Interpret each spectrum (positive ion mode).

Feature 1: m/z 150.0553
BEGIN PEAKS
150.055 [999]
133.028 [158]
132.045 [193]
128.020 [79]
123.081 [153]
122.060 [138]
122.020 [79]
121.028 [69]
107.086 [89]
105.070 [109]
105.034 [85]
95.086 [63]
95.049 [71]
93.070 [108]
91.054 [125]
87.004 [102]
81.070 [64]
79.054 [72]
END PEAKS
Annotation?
Ion formula C8H8NO2+; adduct and structure open. It comes off at 4.5 min.

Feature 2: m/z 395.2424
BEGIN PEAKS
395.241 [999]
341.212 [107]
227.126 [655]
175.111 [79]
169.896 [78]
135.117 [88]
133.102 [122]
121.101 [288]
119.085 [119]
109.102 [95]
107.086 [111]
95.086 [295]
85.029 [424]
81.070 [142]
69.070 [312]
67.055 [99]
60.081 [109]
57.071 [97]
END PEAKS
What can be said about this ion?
Mass differences fit 3 H2O to 341.212. Low-mass fragments fit 135.117 C10H15+, 133.102 C10H13+, 121.101 C9H13+, 119.085 C9H11+, 109.102 C8H13+, 107.086 C8H11+, 95.086 C7H11+, 85.029 C4H5O2+, 81.070 C6H9+, 69.070 C5H9+, 67.055 C5H7+, 60.081 C3H10N+, 57.071 C4H9+. Commonly read as 85.029 (the acylcarnitine marker), though other structures fit. No confident formula. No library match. It comes off at 4.8 min.

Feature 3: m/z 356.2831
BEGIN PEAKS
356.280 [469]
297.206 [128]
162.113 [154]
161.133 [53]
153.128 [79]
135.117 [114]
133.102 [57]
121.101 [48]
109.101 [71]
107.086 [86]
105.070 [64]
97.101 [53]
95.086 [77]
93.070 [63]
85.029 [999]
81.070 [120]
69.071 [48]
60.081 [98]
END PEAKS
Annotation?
Low-mass fragments fit 153.128 C10H17O+, 135.117 C10H15+, 133.102 C10H13+, 109.101 C8H13+, 107.086 C8H11+, 105.070 C8H9+, 97.101 C7H13+, 95.086 C7H11+, 93.070 C7H9+, 85.029 C4H5O2+, 81.070 C6H9+, 60.081 C3H10N+. Commonly read as 85.029 (the acylcarnitine marker), though other structures fit. No confident formula. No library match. It comes off at 4.6 min.

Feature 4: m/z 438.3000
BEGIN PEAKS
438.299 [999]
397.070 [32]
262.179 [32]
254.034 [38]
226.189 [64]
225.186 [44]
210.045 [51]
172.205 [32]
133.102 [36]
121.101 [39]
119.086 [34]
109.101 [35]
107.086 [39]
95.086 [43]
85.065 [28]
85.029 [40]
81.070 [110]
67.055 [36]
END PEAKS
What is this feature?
Best ion formula, uncertain: C28H40NO3+. A better scan would help confirm this. Estimated probability 0.84. It comes off at 4.5 min.
Peaks:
438.299: C28H40NO3+ precursor
225.186: C14H25O2+
133.102: C10H13+
121.101: C9H13+
119.086: C9H11+
109.101: C8H13+
107.086: C8H11+
95.086: C7H11+
85.065: C5H9O+
85.029: C4H5O2+
81.070: C6H9+
67.055: C5H7+

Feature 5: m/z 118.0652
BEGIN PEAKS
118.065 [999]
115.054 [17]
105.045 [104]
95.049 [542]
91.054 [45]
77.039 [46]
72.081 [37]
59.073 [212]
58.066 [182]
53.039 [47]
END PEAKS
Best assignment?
Ion formula C8H8N+; adduct and structure open. It comes off at 4.5 min.

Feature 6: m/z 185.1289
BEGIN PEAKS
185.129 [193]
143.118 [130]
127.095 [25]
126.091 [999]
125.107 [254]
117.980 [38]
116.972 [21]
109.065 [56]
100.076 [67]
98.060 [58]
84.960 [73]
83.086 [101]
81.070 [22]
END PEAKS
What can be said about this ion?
Ion C9H17N2O2+, likely [M+H]+ of C9H16N2O2; structure open. Estimated probability 0.80. It comes off at 4.8 min.
Candidates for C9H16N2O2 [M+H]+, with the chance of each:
35% N-[3-(2-oxopyrrolidin-1-yl)propyl]acetamide, CC(=O)NCCCN1CCCC1=O
65% something else
Peaks:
185.129: C9H17N2O2+ precursor
143.118: C7H15N2O+ (loss of C2H2O)
126.091: C7H12NO+ (loss of C2H5NO)
125.107: C7H13N2+ (loss of C2H4O2)
109.065: C7H9O+ (loss of C2H8N2O)
100.076: C5H10NO+ (loss of C4H7NO)
98.060: C5H8NO+ (loss of C4H9NO)
83.086: C6H11+ (loss of C3H6N2O2)

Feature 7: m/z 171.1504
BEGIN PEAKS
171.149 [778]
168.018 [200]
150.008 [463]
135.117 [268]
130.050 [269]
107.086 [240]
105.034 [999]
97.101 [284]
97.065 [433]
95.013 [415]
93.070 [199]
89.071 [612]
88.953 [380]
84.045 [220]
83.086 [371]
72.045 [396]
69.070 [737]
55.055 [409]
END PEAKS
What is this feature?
Ion C9H19N2O+, likely [M+H]+ of C9H18N2O; structure open. A better scan would help confirm this. Estimated probability 0.83. It comes off at 4.5 min.
Peaks:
171.149: C9H19N2O+ precursor
107.086: C8H11+ (loss of CH8N2O)
97.101: C7H13+ (loss of C2H6N2O)
97.065: C6H9O+ (loss of C3H10N2)
93.070: C7H9+ (loss of C2H10N2O)
89.071: C3H9N2O+ (loss of C6H10)
84.045: C4H6NO+ (loss of C5H13N)
83.086: C6H11+ (loss of C3H8N2O)
72.045: C3H6NO+ (loss of C6H13N)
69.070: C5H9+ (loss of C4H10N2O)
55.055: C4H7+ (loss of C5H12N2O)

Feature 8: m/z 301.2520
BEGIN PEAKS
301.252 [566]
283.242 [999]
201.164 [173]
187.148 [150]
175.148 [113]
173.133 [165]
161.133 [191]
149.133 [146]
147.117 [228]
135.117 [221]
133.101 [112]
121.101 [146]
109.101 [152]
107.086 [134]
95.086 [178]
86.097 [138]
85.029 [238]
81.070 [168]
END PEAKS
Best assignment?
Mass differences fit H2O to 283.242. Low-mass fragments fit 173.133 C13H17+, 161.133 C12H17+, 149.133 C11H17+, 147.117 C11H15+, 135.117 C10H15+, 133.101 C10H13+, 121.101 C9H13+, 109.101 C8H13+, 107.086 C8H11+, 95.086 C7H11+, 86.097 C5H12N+, 85.029 C4H5O2+, 81.070 C6H9+. No confident formula. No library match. It comes off at 4.6 min.

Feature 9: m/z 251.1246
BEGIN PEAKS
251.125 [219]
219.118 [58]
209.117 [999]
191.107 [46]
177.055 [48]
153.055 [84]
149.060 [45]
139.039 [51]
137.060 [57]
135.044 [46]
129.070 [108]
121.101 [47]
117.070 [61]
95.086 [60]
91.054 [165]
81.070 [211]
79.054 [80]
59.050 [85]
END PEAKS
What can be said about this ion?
Low-mass fragments fit 95.086 C7H11+, 81.070 C6H9+, 79.054 C6H7+, 59.050 C3H7O+. No confident formula. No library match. It comes off at 4.8 min.

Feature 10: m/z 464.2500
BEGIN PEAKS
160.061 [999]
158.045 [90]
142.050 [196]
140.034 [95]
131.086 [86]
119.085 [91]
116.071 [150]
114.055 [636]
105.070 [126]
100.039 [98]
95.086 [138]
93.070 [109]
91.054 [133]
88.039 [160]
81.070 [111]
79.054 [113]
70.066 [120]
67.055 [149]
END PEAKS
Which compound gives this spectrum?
Low-mass fragments fit 142.050 C6H8NO3+, 140.034 C6H6NO3+, 131.086 C10H11+, 119.085 C9H11+, 116.071 C5H10NO2+, 114.055 C5H8NO2+, 105.070 C8H9+, 100.039 C4H6NO2+, 95.086 C7H11+, 93.070 C7H9+, 91.054 C7H7+, 88.039 C3H6NO2+, 81.070 C6H9+, 79.054 C6H7+, 70.066 C4H8N+, 67.055 C5H7+. No confident formula. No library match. It comes off at 4.6 min.

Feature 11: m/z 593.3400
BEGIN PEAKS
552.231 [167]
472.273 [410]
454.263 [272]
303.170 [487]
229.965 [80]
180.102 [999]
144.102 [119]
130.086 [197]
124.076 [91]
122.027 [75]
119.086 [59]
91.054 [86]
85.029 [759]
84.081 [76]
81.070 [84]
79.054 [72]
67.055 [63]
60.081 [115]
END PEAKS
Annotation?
Low-mass fragments fit 119.086 C9H11+, 91.054 C7H7+, 85.029 C4H5O2+, 84.081 C5H10N+, 81.070 C6H9+, 79.054 C6H7+, 67.055 C5H7+, 60.081 C3H10N+. Commonly read as 85.029 (the acylcarnitine marker), though other structures fit. No confident formula. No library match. It comes off at 4.5 min.

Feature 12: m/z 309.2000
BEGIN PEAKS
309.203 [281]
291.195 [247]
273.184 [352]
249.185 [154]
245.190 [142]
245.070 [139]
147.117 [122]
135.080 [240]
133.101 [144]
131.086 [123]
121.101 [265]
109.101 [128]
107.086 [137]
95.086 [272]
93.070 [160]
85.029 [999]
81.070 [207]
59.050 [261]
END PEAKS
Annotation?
Low-mass fragments fit 147.117 C11H15+, 133.101 C10H13+, 131.086 C10H11+, 121.101 C9H13+, 109.101 C8H13+, 107.086 C8H11+, 95.086 C7H11+, 93.070 C7H9+, 85.029 C4H5O2+, 81.070 C6H9+, 59.050 C3H7O+. No confident formula. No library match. It comes off at 4.5 min.

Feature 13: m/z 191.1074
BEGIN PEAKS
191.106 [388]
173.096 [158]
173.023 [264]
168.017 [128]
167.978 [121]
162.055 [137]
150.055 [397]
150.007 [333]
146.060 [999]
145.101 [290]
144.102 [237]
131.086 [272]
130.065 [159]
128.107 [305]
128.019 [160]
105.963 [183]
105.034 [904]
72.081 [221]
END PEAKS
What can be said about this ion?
Best ion formula, uncertain: C12H15O2+. A better scan would help confirm this. Much of the strong signal is not assigned to this ion. It comes off at 4.7 min.

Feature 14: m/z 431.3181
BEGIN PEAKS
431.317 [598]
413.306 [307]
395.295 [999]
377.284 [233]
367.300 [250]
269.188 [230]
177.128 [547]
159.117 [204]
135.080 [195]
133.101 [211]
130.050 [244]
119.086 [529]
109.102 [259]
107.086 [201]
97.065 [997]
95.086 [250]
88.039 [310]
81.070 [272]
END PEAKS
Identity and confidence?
[M+H]+ of C27H42O4; probably CC(CCCC(C)C1CCC2C3C(O)CC4=CC(=O)CCC4(C)C3CCC12C)C(=O)O or a near isomer. Likely class: Steroids and steroid derivatives. Estimated probability 0.75. It comes off at 4.7 min.
Candidates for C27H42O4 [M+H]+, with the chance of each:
23% CC(CCCC(C)C1CCC2C3C(O)CC4=CC(=O)CCC4(C)C3CCC12C)C(=O)O
6% CC(CCCC(C)C1(O)CCC2C3CCC4=CC(=O)CCC4(C)C3CCC21C)C(=O)O
5% CC(CCCC(C)C1C(O)CC2C3CC=C4CC(=O)CCC4(C)C3CCC21C)C(=O)O
3% CC(CCCC(C)C1CCC2C3CCC4=CC(=O)C(O)CC4(C)C3CCC12C)C(=O)O
63% something else
Peaks:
431.317: C27H43O4+ precursor
413.306: C27H41O3+ (loss of H2O)
395.295: C27H39O2+ (loss of 2 H2O)
377.284: C27H37O+ (loss of 3 H2O)
367.300: C26H39O+ (loss of CH2O2 + H2O)
177.128: C12H17O+
159.117: C12H15+
135.080: C9H11O+
133.101: C10H13+
119.086: C9H11+
109.102: C8H13+
107.086: C8H11+
97.065: C6H9O+
95.086: C7H11+
81.070: C6H9+

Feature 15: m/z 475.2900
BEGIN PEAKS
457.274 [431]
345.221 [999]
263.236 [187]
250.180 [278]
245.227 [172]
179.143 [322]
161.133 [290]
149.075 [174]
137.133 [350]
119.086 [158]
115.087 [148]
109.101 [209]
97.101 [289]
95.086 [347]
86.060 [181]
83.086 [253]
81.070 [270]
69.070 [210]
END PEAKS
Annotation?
Best ion formula, uncertain: C24H43O9+. This ion alone may not settle the call. Estimated probability 0.76. It comes off at 4.5 min.
Peaks:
263.236: C18H31O+
245.227: C18H29+
179.143: C12H19O+
161.133: C12H17+
137.133: C10H17+
119.086: C9H11+
109.101: C8H13+
97.101: C7H13+
95.086: C7H11+
83.086: C6H11+
81.070: C6H9+
69.070: C5H9+

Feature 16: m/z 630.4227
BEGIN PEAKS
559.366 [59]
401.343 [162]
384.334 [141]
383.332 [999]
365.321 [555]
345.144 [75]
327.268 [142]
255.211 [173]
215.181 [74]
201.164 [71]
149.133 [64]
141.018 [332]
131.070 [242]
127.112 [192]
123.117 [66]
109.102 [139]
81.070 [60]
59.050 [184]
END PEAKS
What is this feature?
Ion formula C33H60NO10+; adduct and structure open. This ion alone may not settle the call. It comes off at 4.5 min.

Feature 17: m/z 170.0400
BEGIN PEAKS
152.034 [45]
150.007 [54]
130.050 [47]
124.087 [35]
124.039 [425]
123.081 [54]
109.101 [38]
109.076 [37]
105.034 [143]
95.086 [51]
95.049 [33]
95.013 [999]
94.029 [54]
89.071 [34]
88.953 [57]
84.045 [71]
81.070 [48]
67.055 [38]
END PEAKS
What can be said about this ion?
Low-mass fragments fit 95.013 C5H3O2+, 84.045 C4H6NO+. No confident formula. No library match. It comes off at 4.7 min.

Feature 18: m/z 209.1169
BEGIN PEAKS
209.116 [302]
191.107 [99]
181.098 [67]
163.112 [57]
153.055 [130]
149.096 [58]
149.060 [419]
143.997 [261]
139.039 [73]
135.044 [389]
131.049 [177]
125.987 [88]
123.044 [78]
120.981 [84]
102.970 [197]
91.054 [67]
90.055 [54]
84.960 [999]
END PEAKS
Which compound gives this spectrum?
Ion formula C12H17O3+; adduct and structure open. A better scan would help confirm this. Much of the strong signal is not assigned to this ion. It comes off at 4.6 min.

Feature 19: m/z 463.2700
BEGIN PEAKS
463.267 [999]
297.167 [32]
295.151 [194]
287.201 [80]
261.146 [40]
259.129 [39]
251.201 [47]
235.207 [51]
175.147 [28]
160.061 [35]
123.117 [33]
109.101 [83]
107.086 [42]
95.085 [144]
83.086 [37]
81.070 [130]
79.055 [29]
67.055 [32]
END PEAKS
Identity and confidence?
Low-mass fragments fit 123.117 C9H15+, 109.101 C8H13+, 107.086 C8H11+, 95.085 C7H11+, 83.086 C6H11+, 81.070 C6H9+, 79.055 C6H7+, 67.055 C5H7+. No confident formula. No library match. It comes off at 4.5 min.

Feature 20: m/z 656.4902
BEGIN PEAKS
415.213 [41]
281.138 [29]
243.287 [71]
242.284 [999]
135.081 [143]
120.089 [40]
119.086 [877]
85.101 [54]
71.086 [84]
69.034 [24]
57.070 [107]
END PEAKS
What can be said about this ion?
Ranked ion formulas (unconfirmed): C40H66NO6+ 0.62. If C40H66NO6+: assigned ions: 415.213 C24H31O6+, 242.284 C16H36N+, 135.081 C9H11O+, 119.086 C9H11+, 85.101 C6H13+, 71.086 C5H11+, 57.070 C4H9+. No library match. It comes off at 4.9 min.

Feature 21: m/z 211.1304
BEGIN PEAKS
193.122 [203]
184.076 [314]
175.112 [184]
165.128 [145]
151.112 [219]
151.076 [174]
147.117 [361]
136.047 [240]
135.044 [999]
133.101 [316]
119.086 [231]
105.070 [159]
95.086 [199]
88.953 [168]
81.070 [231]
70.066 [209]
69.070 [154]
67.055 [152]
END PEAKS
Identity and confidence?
Low-mass fragments fit 69.070 C5H9+. No confident formula. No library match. It comes off at 4.5 min.

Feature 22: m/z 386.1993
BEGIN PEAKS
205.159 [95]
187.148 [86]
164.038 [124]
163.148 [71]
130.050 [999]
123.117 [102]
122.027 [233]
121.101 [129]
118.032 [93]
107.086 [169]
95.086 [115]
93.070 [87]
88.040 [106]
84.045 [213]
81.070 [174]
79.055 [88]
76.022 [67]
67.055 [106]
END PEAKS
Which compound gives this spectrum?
Ion C19H32NO5S+, likely [M+H]+ of C19H31NO5S; structure open. Likely class: Carboxylic acids and derivatives. Estimated probability 0.80. It comes off at 4.8 min.
Peaks:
205.159: C14H21O+ (loss of C5H11NO4S)
187.148: C14H19+ (loss of C5H13NO5S)
164.038: C5H10NO3S+
163.148: C12H19+
130.050: C5H8NO3+
123.117: C9H15+
122.027: C3H8NO2S+
121.101: C9H13+
118.032: C4H8NOS+
107.086: C8H11+
95.086: C7H11+
93.070: C7H9+
88.040: C3H6NO2+
84.045: C4H6NO+
81.070: C6H9+
79.055: C6H7+
76.022: C2H6NS+
67.055: C5H7+

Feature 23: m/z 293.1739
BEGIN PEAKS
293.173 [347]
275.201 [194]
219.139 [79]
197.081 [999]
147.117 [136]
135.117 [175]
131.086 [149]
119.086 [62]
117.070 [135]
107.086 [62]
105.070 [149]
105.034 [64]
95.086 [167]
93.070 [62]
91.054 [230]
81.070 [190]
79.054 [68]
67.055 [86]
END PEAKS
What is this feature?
Ion formula C17H25O4+; adduct and structure open. A better scan would help confirm this. Estimated probability 0.92. It comes off at 4.6 min.
Peaks:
293.173: C17H25O4+ precursor
219.139: C14H19O2+ (loss of C3H6O2)
197.081: C10H13O4+ (loss of C7H12)
147.117: C11H15+ (loss of C6H10O4)
135.117: C10H15+ (loss of C7H10O4)
131.086: C10H11+ (loss of C7H14O4)
119.086: C9H11+ (loss of C8H14O4)
117.070: C9H9+ (loss of C8H16O4)
107.086: C8H11+ (loss of C9H14O4)
105.070: C8H9+ (loss of C9H16O4)
105.034: C7H5O+ (loss of C10H20O3)
95.086: C7H11+ (loss of C10H14O4)
93.070: C7H9+
91.054: C7H7+
81.070: C6H9+
79.054: C6H7+
67.055: C5H7+

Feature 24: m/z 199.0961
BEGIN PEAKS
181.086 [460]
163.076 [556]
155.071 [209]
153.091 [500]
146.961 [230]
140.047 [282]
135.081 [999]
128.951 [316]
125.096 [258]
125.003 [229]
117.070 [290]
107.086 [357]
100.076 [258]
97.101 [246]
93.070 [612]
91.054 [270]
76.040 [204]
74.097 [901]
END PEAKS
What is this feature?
Ion C10H15O4+, likely [M+H]+ of C10H14O4; structure open. Estimated probability 0.88. It comes off at 4.7 min.
Peaks:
181.086: C10H13O3+ (loss of H2O)
163.076: C10H11O2+ (loss of 2 H2O)
155.071: C8H11O3+ (loss of C2H4O)
153.091: C9H13O2+ (loss of CH2O2)
140.047: C7H8O3+•
135.081: C9H11O+ (loss of CH2O2 + H2O)
125.096: C8H13O+ (loss of C2H2O3)
117.070: C9H9+ (loss of CH6O4)
107.086: C8H11+ (loss of C2H4O4)
97.101: C7H13+ (loss of C3H2O4)
93.070: C7H9+ (loss of C3H6O4)
91.054: C7H7+ (loss of C3H8O4)

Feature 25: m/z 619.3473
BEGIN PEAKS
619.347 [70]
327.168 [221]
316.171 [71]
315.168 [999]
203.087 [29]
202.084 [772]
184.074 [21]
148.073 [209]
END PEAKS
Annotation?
Likely Stercobilinogen, CCC1C(=O)NC(Cc2[nH]c(Cc3[nH]c(CC4NC(=O)C(C)C4CC)c(C)c3CCC(=O)O)c(CCC(=O)O)c2C)C1C (C33H48N4O6, [M+Na]+). Estimated probability 0.77. It comes off at 4.5 min.
Candidates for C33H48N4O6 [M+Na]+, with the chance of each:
77% Stercobilinogen, CCC1C(=O)NC(Cc2[nH]c(Cc3[nH]c(CC4NC(=O)C(C)C4CC)c(C)c3CCC(=O)O)c(CCC(=O)O)c2C)C1C
23% something else
Peaks:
619.347: C33H48N4NaO6+ precursor
202.084: C10H13NNaO2+
148.073: C7H11NNaO+

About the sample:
Organism: Homo sapiens
MS platform: Q Exactive
This injection: extract: methanol; method: C18 positive ESI, Q Exactive; clinical group: healthy; material: urine
Data set: Amerindians UrbanizationGradient
